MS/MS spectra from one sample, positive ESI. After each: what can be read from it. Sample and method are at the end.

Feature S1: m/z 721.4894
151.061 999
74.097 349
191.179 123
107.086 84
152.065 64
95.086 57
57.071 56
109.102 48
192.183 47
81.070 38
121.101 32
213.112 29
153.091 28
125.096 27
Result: Low-mass fragments fit 151.061 C6H7N4O+, 107.086 C8H11+, 95.086 C7H11+. Formula: undetermined. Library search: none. tR 10.5 min.

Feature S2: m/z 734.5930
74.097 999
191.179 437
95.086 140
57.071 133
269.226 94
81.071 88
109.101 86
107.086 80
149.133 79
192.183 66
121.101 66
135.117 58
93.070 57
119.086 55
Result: Ranked ion formulas (unconfirmed): C44H80NO7+ (score 0.80, explains 78%). Top candidate: [M+H]+ of C44H79NO7. Under C44H80NO7+: assigned ions: 269.226 C20H29+, 191.179 C14H23+, 149.133 C11H17+, 119.086 C9H11+, 109.101 C8H13+, 107.086 C8H11+, 95.086 C7H11+, 93.070 C7H9+, 81.071 C6H9+, 74.097 C4H12N+, 57.071 C4H9+. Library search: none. tR 10.5 min.

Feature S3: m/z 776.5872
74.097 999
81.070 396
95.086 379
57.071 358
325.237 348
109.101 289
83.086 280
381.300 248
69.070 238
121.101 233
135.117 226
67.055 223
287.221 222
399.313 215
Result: Low-mass fragments fit 109.101 C8H13+, 95.086 C7H11+, 83.086 C6H11+, 81.070 C6H9+, 69.070 C5H9+. Formula: undetermined. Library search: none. tR 10.6 min.

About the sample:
Source given for the study: environmental samples
Acquired on: Q Exactive HF
Study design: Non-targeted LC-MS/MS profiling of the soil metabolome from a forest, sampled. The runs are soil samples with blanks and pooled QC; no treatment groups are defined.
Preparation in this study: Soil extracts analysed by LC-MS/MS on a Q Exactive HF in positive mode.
This injection: material: forest soil; method: positive mode LC-MS/MS, Q Exactive HF; setting: forest
Study: Tuebingen Forest Soil Meta-Metabolome
